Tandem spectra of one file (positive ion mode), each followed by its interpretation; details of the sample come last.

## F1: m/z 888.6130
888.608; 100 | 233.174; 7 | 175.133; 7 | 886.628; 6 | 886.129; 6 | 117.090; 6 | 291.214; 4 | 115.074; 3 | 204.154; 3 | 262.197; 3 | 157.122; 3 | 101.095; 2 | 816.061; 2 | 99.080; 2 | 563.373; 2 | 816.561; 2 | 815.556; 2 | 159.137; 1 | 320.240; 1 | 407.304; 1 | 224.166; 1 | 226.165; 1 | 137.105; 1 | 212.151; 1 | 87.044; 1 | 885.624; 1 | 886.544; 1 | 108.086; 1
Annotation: By mass alone: 157.122 C9H17O2+, 87.044 C4H7O2+. No confident formula. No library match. Observed at 8.5 min.

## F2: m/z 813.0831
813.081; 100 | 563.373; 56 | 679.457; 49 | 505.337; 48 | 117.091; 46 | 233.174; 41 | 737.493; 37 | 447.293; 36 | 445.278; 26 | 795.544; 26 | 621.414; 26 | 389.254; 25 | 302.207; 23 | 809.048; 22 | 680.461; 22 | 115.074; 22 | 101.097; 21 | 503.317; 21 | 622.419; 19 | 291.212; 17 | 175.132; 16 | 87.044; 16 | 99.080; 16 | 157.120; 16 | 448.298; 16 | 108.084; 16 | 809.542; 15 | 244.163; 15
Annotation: By mass alone: 117.091 C6H13O2+, 99.080 C6H11O+, 87.044 C4H7O2+. No confident formula. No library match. Observed at 8.5 min.

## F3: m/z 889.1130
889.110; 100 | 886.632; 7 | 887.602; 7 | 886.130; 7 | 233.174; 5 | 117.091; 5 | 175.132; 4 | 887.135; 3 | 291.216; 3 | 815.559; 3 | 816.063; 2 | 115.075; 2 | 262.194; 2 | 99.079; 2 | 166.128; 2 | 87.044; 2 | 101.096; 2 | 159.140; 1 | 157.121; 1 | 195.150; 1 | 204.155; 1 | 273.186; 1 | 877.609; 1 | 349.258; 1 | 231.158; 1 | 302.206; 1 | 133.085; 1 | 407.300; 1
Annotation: By mass alone: 117.091 C6H13O2+, 115.075 C6H11O2+, 101.096 C6H13O+, 87.044 C4H7O2+. No confident formula. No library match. Observed at 8.5 min.

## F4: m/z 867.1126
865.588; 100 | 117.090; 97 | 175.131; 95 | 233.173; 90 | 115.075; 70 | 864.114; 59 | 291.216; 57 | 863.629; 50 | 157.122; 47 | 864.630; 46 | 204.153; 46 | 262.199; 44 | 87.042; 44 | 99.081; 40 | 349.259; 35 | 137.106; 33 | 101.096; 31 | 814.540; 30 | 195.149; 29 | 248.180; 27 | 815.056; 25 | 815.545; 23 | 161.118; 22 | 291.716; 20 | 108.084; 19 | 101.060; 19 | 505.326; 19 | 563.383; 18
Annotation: By mass alone: 157.122 C9H17O2+, 137.106 C8H13N2+, 115.075 C6H11O2+, 101.096 C6H13O+, 99.081 C6H11O+. No confident formula. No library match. Observed at 8.5 min.

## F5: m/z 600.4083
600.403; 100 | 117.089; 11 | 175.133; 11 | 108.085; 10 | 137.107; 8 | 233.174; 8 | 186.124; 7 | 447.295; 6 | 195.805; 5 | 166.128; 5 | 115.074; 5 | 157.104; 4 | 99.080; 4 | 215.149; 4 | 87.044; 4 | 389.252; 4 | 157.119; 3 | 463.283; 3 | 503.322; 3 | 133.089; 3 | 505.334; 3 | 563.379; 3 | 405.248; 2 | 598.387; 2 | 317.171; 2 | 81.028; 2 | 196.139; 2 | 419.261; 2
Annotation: By mass alone: 137.107 C8H13N2+, 99.080 C6H11O+, 87.044 C4H7O2+. No confident formula. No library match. Observed at 8.5 min.

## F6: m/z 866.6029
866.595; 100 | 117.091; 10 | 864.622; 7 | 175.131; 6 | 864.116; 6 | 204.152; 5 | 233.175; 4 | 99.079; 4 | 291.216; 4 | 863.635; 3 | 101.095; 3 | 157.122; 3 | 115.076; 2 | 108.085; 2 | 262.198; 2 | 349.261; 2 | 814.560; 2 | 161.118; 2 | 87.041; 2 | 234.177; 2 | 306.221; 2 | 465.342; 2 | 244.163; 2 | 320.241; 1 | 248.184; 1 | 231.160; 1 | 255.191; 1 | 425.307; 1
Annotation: By mass alone: 157.122 C9H17O2+, 117.091 C6H13O2+, 115.076 C6H11O2+. No confident formula. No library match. Observed at 8.5 min.

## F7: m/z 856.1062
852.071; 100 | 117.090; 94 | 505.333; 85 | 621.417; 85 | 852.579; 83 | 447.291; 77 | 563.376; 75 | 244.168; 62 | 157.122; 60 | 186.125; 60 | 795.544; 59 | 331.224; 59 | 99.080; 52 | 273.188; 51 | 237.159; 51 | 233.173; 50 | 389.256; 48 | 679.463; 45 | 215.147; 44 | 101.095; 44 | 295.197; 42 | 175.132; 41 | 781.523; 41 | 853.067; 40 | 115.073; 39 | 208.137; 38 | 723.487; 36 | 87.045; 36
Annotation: By mass alone: 157.122 C9H17O2+, 99.080 C6H11O+. No confident formula. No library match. Observed at 8.5 min.

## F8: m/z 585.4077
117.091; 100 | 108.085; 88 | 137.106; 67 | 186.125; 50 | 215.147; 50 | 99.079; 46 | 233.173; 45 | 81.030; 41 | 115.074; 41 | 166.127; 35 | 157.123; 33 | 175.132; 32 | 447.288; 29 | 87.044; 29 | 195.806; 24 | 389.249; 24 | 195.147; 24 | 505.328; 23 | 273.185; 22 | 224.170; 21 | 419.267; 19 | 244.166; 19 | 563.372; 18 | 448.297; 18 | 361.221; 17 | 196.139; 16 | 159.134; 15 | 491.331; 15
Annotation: By mass alone: 117.091 C6H13O2+, 87.044 C4H7O2+. No confident formula. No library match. Observed at 8.6 min.

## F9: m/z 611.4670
423.363; 100 (C30H47O+) | 424.368; 25 | 425.367; 6 | 175.132; 4 (C9H19O3+) | 609.403; 4
Annotation: Likely formula C39H62O5 ([M+H]+, ion C39H63O5+). Likely class: Prenol lipids. Observed at 8.6 min.

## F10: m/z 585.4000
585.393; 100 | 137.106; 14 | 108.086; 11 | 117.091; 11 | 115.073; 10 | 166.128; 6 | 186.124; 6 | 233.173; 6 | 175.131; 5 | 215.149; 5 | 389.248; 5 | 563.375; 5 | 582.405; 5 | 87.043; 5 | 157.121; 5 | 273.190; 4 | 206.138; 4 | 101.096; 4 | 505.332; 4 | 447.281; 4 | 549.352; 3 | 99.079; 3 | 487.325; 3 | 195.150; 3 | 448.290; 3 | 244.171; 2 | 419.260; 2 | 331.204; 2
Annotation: By mass alone: 117.091 C6H13O2+, 101.096 C6H13O+. No confident formula. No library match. Observed at 8.6 min.

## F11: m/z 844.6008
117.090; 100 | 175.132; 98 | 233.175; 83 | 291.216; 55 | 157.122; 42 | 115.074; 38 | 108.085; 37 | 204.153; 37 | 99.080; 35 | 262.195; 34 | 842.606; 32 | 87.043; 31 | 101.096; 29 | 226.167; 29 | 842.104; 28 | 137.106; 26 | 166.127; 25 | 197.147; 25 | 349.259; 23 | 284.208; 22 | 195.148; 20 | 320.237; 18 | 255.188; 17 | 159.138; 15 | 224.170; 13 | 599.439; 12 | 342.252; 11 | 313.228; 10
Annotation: By mass alone: 159.138 C9H19O2+, 101.096 C6H13O+, 87.043 C4H7O2+. No confident formula. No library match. Observed at 8.6 min.

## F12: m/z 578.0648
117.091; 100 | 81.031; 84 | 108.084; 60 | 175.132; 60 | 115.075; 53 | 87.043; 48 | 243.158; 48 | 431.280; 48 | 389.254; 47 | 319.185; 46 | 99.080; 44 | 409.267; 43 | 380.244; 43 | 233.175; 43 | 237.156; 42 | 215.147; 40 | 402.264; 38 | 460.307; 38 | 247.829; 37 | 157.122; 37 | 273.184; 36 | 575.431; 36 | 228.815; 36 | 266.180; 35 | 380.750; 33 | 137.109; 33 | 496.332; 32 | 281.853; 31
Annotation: By mass alone: 157.122 C9H17O2+, 117.091 C6H13O2+, 115.075 C6H11O2+, 99.080 C6H11O+. No confident formula. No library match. Observed at 8.6 min.

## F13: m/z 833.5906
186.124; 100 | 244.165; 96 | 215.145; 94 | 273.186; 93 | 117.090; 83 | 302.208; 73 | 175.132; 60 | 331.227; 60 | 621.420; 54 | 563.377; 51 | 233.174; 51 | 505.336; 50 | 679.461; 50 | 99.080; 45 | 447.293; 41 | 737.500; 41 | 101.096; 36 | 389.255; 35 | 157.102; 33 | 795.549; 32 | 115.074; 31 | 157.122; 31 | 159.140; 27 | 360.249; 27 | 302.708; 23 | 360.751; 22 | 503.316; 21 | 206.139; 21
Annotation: By mass alone: 157.122 C9H17O2+, 101.096 C6H13O+, 99.080 C6H11O+. No confident formula. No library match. Observed at 8.6 min.

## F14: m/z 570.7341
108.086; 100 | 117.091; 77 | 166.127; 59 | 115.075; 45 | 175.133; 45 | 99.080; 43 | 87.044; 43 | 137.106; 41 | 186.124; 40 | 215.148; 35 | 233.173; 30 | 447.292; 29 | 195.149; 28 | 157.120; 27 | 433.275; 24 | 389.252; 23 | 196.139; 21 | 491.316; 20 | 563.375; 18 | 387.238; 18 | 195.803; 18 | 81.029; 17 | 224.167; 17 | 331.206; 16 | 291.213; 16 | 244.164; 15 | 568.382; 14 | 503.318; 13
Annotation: By mass alone: 117.091 C6H13O2+, 115.075 C6H11O2+, 87.044 C4H7O2+. No confident formula. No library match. Observed at 8.6 min.

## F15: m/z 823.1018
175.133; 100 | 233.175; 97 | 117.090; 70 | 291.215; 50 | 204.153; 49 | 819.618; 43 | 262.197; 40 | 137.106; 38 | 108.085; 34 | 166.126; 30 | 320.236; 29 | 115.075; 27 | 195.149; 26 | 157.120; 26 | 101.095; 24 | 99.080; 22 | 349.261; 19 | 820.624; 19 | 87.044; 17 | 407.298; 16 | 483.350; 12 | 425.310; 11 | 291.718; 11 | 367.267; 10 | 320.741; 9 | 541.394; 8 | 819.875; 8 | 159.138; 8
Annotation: By mass alone: 115.075 C6H11O2+, 99.080 C6H11O+, 87.044 C4H7O2+. No confident formula. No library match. Observed at 8.6 min.

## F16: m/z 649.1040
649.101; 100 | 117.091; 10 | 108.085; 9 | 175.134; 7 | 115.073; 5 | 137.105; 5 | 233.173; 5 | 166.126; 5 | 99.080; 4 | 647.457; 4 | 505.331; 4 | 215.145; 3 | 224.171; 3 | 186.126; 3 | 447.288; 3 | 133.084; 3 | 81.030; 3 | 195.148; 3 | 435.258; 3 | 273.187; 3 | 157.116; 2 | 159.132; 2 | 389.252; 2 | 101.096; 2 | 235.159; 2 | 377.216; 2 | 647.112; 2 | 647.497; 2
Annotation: By mass alone: 117.091 C6H13O2+, 101.096 C6H13O+. No confident formula. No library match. Observed at 8.6 min.

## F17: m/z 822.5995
117.090; 100 (C6H13O2+) | 175.133; 92 (C9H19O3+) | 233.174; 92 (C12H25O4+) | 262.194; 56 | 291.216; 56 (C15H31O5+) | 204.153; 55 | 108.085; 47 | 115.074; 45 (C6H11O2+) | 166.127; 43 | 99.080; 39 (C6H11O+) | 101.096; 36 (C6H13O+) | 137.105; 34 | 320.238; 33 | 195.148; 29 | 157.121; 28 (C9H17O2+) | 87.044; 27 (C4H7O2+) | 349.257; 21 | 819.613; 20 | 291.717; 18 | 159.135; 15 | 425.312; 13 (C24H43NO5+•) | 541.398; 11 (C31H58O5P+) | 465.341; 11 | 234.176; 10 | 599.439; 10 | 378.277; 10 | 231.158; 10 (C12H23O4+) | 820.615; 9
Annotation: Tentative composition C47H85NO8P+. Observed at 8.6 min.

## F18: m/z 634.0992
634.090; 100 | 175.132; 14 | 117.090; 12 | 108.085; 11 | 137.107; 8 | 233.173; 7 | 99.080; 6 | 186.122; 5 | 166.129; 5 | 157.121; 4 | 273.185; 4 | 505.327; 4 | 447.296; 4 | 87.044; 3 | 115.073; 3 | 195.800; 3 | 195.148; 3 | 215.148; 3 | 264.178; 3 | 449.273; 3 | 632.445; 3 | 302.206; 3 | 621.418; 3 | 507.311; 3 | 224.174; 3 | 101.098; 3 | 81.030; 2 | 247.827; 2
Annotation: By mass alone: 137.107 C8H13N2+, 87.044 C4H7O2+. No confident formula. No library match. Observed at 8.6 min.

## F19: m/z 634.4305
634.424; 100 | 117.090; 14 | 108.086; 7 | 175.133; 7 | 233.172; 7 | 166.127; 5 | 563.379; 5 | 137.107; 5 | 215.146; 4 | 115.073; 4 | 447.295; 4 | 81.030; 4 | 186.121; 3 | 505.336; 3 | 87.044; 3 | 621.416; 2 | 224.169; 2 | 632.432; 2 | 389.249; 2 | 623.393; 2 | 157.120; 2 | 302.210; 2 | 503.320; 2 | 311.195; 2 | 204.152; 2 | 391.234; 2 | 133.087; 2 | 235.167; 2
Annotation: By mass alone: 137.107 C8H13N2+, 87.044 C4H7O2+. No confident formula. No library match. Observed at 8.7 min.
